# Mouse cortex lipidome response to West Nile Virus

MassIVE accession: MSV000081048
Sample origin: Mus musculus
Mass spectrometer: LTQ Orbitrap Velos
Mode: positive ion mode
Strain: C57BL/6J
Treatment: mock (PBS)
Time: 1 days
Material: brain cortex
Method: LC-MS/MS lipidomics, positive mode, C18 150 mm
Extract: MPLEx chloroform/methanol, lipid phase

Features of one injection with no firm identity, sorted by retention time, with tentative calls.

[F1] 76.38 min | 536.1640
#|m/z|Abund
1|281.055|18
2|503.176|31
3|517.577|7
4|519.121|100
Likely siloxane background ion. This scan alone may not settle the call. (p = 0.93)

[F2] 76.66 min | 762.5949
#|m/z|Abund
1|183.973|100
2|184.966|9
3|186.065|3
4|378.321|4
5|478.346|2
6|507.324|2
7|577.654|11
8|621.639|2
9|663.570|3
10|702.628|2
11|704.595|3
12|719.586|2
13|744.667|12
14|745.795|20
Best ion formula, uncertain: C42H85NO8P+. This scan alone may not settle the call. Some main peaks are unassigned, so the spectrum may be mixed.

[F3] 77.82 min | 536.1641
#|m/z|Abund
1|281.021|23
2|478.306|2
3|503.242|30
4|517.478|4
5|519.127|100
Likely siloxane background ion. This scan alone may not settle the call. (p = 0.93)

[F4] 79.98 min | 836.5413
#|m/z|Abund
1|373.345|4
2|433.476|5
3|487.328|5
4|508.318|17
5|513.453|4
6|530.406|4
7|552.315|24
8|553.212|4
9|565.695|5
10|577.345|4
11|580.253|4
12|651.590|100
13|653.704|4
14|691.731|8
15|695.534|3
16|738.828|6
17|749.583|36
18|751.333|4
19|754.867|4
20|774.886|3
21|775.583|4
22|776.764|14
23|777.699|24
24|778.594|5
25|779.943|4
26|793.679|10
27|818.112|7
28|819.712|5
Best ion formula, uncertain: C46H79NO10P+.

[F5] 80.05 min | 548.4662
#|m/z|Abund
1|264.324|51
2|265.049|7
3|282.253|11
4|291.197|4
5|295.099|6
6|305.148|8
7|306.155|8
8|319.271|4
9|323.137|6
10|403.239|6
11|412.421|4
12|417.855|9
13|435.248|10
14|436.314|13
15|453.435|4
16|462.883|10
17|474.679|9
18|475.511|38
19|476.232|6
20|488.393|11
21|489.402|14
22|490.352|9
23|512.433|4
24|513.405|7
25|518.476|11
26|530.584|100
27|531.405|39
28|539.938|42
Composition C34H62NO4+; not identified further. This scan alone may not settle the call. Some main peaks are unassigned, so the spectrum may be mixed.

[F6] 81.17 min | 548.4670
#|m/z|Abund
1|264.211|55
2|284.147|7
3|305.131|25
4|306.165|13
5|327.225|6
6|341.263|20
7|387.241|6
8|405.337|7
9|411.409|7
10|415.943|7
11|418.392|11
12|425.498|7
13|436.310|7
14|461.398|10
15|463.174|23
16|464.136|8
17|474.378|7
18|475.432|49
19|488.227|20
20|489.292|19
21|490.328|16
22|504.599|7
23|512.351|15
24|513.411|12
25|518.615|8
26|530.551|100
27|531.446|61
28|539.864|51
Best ion formula, uncertain: C34H62NO4+. This scan alone may not settle the call.

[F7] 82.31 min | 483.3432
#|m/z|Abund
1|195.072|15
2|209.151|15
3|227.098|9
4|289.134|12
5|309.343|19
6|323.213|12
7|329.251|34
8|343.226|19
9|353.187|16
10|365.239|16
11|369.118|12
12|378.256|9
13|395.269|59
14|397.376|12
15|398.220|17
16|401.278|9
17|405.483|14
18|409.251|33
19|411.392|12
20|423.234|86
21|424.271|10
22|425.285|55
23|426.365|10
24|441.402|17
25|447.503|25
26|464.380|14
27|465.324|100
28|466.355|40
Best ion formula, uncertain: C29H48NaO4+. This ion alone may not settle the call.

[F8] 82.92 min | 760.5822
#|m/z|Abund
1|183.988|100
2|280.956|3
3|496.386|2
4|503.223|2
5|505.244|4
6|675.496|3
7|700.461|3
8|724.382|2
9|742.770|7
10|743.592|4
Composition C42H83NO8P+; not identified further.

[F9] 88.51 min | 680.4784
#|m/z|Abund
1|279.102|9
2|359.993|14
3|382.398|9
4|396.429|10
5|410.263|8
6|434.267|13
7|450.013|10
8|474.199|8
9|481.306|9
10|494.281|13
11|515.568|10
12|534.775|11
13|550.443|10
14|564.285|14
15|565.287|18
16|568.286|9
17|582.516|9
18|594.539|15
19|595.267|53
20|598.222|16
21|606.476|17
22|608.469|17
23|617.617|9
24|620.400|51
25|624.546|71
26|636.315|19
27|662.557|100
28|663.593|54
Best ion formula, uncertain: C42H67NO4P+. This ion alone may not settle the call.

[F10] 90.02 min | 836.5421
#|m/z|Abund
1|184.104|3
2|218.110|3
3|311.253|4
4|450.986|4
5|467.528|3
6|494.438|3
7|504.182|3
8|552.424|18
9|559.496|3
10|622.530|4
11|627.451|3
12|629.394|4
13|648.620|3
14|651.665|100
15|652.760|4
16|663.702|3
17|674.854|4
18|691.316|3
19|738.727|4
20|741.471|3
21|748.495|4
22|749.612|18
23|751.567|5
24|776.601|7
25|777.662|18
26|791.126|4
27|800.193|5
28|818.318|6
Best ion formula, uncertain: C46H79NO10P+. This scan alone may not settle the call.
